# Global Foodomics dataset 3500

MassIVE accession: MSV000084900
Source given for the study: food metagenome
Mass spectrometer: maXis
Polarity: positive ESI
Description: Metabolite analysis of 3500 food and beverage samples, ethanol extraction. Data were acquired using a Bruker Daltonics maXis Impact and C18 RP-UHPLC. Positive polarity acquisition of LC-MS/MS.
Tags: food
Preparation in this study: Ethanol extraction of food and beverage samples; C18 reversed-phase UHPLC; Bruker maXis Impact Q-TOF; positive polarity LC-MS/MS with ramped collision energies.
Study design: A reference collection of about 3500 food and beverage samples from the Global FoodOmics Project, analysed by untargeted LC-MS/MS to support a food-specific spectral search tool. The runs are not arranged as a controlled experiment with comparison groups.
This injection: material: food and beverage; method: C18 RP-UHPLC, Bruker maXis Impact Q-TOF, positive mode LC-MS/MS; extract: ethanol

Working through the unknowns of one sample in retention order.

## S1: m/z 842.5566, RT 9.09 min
short, <10%: 185.0763, 124.9998, 186.0786, 86.0959
medium, 10-50%: 842.5569 [C45H81NO11P+ precursor]
tall, >50%: 184.0730 [C5H15NO4P+]
Tentative composition C45H81NO11P+.

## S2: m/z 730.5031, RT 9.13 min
short, <10%: 573.4785, 259.2053 [C18H27O+], 313.2727 [C19H37O3+], 184.0724 [C5H15NO4P+], 302.2475 [C20H32NO+], 239.2368 [C16H31O+], 131.0847 [C10H11+], 316.2364, 587.4700, 589.4566, 137.0582, 133.1008, 95.0855, 105.0686, 333.2433
medium, 10-50%: 572.4769, 315.2329 [C21H31O2+]
tall, >50%: 571.4724 [C37H63O4+]
Tentative composition C39H73NO9P+.

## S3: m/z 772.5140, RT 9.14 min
short, <10%: 599.4949, 320.2238 [C19H30NO3+], 180.1389 [C11H18NO+], 611.4703
medium, 10-50%: 598.4913, 590.4513, 137.0590 [C8H9O2+], 249.1858 [C16H25O2+], 636.4929, 491.3713 [C30H51O5+], 730.4674 [C38H69NO10P+ loss of C3H6], 337.2734 [C21H37O3+], 278.1824
tall, >50%: 589.4483, 277.1798 [C17H25O3+], 597.4891, 184.0726 [C5H15NO4P+], 635.4894 [C38H67O7+]
Tentative composition C41H75NO10P+. Class: Glycerophospholipids. A better scan would help confirm this.
